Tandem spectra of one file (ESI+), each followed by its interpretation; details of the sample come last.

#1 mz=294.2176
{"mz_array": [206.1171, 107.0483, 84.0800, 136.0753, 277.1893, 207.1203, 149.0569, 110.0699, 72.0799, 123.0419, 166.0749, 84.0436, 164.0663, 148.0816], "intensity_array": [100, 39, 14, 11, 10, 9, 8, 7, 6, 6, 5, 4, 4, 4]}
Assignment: Best ion formula, uncertain: C16H28N3O2+. (p = 0.57). Retention time: 0.4 min.
Assigned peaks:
- 72.0799 C4H10N+
- 84.0436 C4H6NO+
- 84.0800 C5H10N+
- 107.0483 C7H7O+
- 110.0699 C5H8N3+
- 136.0753 C8H10NO+
- 206.1171 C12H16NO2+ loss of C4H12N2
- 277.1893 C16H25N2O2+ loss of NH3
Chance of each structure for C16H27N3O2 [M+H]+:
- NCCCCNCCCNC(=O)CCc1ccc(O)cc1 (in silico), p=0.14
- not listed, p=0.86

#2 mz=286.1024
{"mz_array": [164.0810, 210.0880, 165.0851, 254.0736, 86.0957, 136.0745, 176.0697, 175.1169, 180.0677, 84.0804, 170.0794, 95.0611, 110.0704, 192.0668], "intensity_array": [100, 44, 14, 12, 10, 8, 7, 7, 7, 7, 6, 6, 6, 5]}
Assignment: Fragments with one fitting formula: 110.0704 C5H8N3+, 86.0957 C5H12N+, 84.0804 C5H10N+. Retention time: 0.5 min.

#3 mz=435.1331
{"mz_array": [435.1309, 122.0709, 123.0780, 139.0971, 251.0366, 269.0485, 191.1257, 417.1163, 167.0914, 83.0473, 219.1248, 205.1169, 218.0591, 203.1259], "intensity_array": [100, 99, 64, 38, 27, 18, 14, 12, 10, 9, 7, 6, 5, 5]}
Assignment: Best ion formula, uncertain: C19H23N4O6S+. (p = 0.55). Retention time: 1.0 min.
Assigned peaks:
- 122.0709 C6H8N3+
- 123.0780 C6H9N3+•
- 139.0971 C6H11N4+
- 205.1169 C8H17N2O4+
- 251.0366 C12H11O4S+
- 269.0485 C13H9N4OS+
- 435.1309 C19H23N4O6S+ (precursor)
Chance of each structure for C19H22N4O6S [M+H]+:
- CC(=C(CCOC(=O)CO)SC(=O)c1ccco1)N(C=O)Cc1cnc(C)nc1N (in silico), p=0.11
- CC(=C(CCOC(=O)c1ccccc1)S(=O)(=O)O)N(C=O)Cc1cnc(C)nc1N, p=0.11
- not listed, p=0.78

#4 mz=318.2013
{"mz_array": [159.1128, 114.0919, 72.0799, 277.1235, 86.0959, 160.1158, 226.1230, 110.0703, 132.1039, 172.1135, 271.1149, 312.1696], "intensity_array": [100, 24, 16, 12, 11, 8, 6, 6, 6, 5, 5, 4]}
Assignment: Ion C14H28N3O5+, likely [M+H]+ of C14H27N3O5; structure open. A better scan would help confirm this. (p = 0.93). Retention time: 2.3 min.
Assigned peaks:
- 72.0799 C4H10N+
- 86.0959 C5H12N+
- 110.0703 C5H8N3+
- 159.1128 C7H15N2O2+
Chance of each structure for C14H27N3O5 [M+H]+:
- Ser-Val-Leu, CC(C)CC(NC(=O)C(NC(=O)C(N)CO)C(C)C)C(=O)O, p=0.07
- Ser-Val-Ile, CCC(C)C(NC(=O)C(NC(=O)C(N)CO)C(C)C)C(=O)O, p=0.05
- not listed, p=0.88

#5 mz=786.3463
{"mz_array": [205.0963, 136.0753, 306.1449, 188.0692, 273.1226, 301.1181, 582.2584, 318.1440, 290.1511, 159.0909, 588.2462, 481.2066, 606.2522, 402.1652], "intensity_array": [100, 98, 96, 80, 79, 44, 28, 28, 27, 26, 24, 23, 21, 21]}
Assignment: Fragments with one fitting formula: 159.0909 C10H11N2+, 136.0753 C8H10NO+. Possible markers: 159.0909 (tryptophan immonium), 136.0753 (tyrosine immonium). Retention time: 3.5 min.

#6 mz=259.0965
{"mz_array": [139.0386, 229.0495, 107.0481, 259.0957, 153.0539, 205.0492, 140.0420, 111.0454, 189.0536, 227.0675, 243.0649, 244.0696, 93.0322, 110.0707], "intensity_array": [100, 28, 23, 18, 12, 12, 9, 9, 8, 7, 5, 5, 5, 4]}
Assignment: Ion C15H15O4+, likely [M+H]+ of C15H14O4; structure open. (p = 0.81). Retention time: 3.8 min.
Assigned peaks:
- 93.0322 C6H5O+
- 107.0481 C7H7O+
- 139.0386 C7H7O3+
- 153.0539 C8H9O3+
- 189.0536 C11H9O3+ loss of C4H6O
- 205.0492 C11H9O4+ loss of C4H6
- 229.0495 C13H9O4+ loss of C2H6
- 243.0649 C14H11O4+ loss of CH4
- 259.0957 C15H15O4+ (precursor)
Chance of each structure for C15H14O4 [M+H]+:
- Apigeniflavan, Oc1ccc(C2CCc3c(O)cc(O)cc3O2)cc1, p=0.08
- 3-(4-hydroxyphenyl)-3,4-dihydro-2H-1-benzopyran-6,7-diol, Oc1ccc(C2COc3cc(O)c(O)cc3C2)cc1, p=0.05
- not listed, p=0.87

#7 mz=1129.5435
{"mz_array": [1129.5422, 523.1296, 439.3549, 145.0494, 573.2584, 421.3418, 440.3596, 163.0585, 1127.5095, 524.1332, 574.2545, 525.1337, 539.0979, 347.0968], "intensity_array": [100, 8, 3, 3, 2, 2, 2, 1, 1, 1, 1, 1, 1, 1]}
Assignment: Best ion formula, uncertain: C53H86NaO24+. Retention time: 4.1 min.

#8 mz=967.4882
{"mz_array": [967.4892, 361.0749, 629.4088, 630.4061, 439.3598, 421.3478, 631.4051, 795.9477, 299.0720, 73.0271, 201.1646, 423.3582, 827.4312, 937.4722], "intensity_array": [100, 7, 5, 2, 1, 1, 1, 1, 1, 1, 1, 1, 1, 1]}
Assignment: Ion C47H76NaO19+, likely [M+Na]+ of C47H76O19; structure open. (p = 0.73). Retention time: 4.3 min.
Assigned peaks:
- 299.0720 C11H16NaO8+
- 361.0749 C14H17O11+
- 423.3582 C28H48NaO+
- 629.4088 C30H61O13+
- 630.4061 C35H59NaO8+•
- 631.4051 C33H59O11+
- 937.4722 C46H74NaO18+ loss of CH2O
- 967.4892 C47H76NaO19+ (precursor)
Chance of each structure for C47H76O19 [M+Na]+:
- Kudzusaponin SA2, CC1(C)CC2C3=CCC4C5(C)CCC(OC6OC(C(=O)O)C(O)C(O)C6OC6OC(CO)C(O)C(O)C6O)C(C)(CO)C5CCC4(C)C3(C)CCC2(C)C(OC2OCC(O)C(O)C2O)C1O, p=0.29
- CC1(C)CC2C3=CCC4C5(C)CCC(OC6OC(C(=O)O)C(O)C(O)C6OC6OC(CO)C(O)C(O)C6O)C(C)(CO)C5CCC4(C)C3(C)CCC2(C)C(O)C1OC1OCC(O)C(O)C1O, p=0.07
- not listed, p=0.64

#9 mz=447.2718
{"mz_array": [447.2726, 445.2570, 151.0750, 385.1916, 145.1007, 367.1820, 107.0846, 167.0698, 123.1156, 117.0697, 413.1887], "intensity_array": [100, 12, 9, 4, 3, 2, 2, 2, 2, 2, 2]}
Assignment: Ion C24H40NaO6+, likely [M+Na]+ of C24H40O6; structure open. Another ion of the same compound would help confirm this. (p = 0.83). Retention time: 4.5 min.
Assigned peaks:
- 107.0846 C8H11+
- 117.0697 C9H9+
- 123.1156 C9H15+
- 145.1007 C11H13+
- 151.0750 C9H11O2+
- 167.0698 C9H11O3+
- 447.2726 C24H40NaO6+ (precursor)

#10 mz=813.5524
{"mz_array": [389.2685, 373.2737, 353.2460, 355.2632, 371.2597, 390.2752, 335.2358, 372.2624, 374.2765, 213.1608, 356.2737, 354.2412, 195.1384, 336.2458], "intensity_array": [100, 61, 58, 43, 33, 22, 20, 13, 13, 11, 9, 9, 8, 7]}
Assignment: Best ion formula, uncertain: C48H77O10+. (p = 0.77). Retention time: 5.2 min.
Assigned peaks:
- 335.2358 C24H31O+
- 353.2460 C24H33O2+
- 355.2632 C24H35O2+
- 373.2737 C24H37O3+
- 389.2685 C24H37O4+
- 390.2752 C24H38O4+•

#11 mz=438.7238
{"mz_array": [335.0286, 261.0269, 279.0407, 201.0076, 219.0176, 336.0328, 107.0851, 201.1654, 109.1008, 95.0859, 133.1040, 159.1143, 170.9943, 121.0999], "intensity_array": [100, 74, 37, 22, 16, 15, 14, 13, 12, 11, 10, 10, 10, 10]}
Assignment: Fragments with one fitting formula: 121.0999 C9H13+, 109.1008 C8H13+, 107.0851 C8H11+, 95.0859 C7H11+. Retention time: 5.4 min.

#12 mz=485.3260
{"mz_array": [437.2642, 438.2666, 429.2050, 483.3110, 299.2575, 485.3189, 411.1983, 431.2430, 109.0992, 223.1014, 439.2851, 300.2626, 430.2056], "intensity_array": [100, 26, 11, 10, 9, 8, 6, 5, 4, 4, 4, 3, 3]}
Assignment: Composition C30H45O5+; not identified further. A better scan would help confirm this. Much of the strong signal is not assigned to this ion. Retention time: 5.9 min.

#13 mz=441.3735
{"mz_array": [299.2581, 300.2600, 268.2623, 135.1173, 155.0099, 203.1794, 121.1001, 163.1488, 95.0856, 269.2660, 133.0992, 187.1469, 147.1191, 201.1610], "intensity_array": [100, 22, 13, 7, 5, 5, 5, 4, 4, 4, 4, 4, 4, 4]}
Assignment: Best ion formula, uncertain: C30H49O2+. The call may need more than this one scan. Much of the strong signal is not assigned to this ion. Retention time: 6.1 min.

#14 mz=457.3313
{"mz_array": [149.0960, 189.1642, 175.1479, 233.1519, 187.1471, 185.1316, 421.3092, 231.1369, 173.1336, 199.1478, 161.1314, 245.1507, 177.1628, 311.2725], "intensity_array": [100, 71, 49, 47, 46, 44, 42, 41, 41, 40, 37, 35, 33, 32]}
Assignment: Ion C29H45O4+, likely [M+H]+ of C29H44O4; structure open. (p = 0.84). Retention time: 6.5 min.
Assigned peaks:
- 149.0960 C10H13O+
- 161.1314 C12H17+
- 175.1479 C13H19+
- 177.1628 C13H21+
- 185.1316 C14H17+
- 187.1471 C14H19+
- 199.1478 C15H19+
- 231.1369 C15H19O2+
- 233.1519 C15H21O2+
- 311.2725 C23H35+
- 421.3092 C29H41O2+ loss of 2 H2O
Chance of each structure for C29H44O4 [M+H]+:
- 30-Norhederagenin, C=C1CCC2(C(=O)O)CCC3(C)C(=CCC4C5(C)CCC(O)C(C)(CO)C5CCC43C)C2C1, p=0.07
- CC(C)=CCCC1=C2C(CC3(C)C2CC(O)C2C4(C)CCC(O)C(C)C4CCC23C)OC1=O, p=0.04
- not listed, p=0.89

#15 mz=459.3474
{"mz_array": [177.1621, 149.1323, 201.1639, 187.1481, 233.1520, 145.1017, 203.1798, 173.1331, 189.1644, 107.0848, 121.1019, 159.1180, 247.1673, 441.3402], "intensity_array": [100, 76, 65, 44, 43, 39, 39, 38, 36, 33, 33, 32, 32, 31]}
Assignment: Composition C29H47O4+; not identified further. A better scan would help confirm this. Retention time: 6.7 min.

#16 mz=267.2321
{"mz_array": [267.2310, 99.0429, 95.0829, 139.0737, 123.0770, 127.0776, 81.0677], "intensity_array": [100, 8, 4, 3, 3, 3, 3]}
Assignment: Best ion formula, uncertain: C17H31O2+. Retention time: 6.9 min.

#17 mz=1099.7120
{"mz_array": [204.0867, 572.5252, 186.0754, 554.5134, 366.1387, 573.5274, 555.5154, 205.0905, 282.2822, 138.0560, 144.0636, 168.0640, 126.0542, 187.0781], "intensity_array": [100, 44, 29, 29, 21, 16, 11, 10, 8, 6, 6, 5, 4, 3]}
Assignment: Best ion formula, uncertain: C54H103N2O20+. (p = 0.75). Retention time: 8.6 min.
Assigned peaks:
- 126.0542 C6H8NO2+
- 168.0640 C8H10NO3+
- 186.0754 C8H12NO4+
- 204.0867 C8H14NO5+
- 366.1387 C14H24NO10+

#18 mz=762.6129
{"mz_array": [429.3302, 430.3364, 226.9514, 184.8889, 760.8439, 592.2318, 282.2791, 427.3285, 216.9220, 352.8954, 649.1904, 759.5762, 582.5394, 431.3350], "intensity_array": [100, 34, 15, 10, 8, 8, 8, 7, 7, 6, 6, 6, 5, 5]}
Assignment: Best ion formula, uncertain: C42H84NO10+. A better scan would help confirm this. Retention time: 9.8 min.

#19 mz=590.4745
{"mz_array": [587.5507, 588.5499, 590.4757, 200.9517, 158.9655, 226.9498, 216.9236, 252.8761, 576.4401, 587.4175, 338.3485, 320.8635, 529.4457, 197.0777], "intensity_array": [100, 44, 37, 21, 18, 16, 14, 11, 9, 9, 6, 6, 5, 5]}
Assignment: Best ion formula, uncertain: C34H65NNaO5+. Much of the strong signal is not assigned to this ion. Retention time: 10.6 min.

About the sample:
Organism or sample type: Mus musculus
Mass spectrometer: maXis
Run details: treatment: Salmonella infection; extract: 50% methanol; sex: male; material: feces; method: C18 reverse phase, positive ESI, Bruker maXis Impact; health: healthy; time: day 10
Project: SEED - Mouse Fecal Samples
Tags: mouse, fecal, CMI, SEED
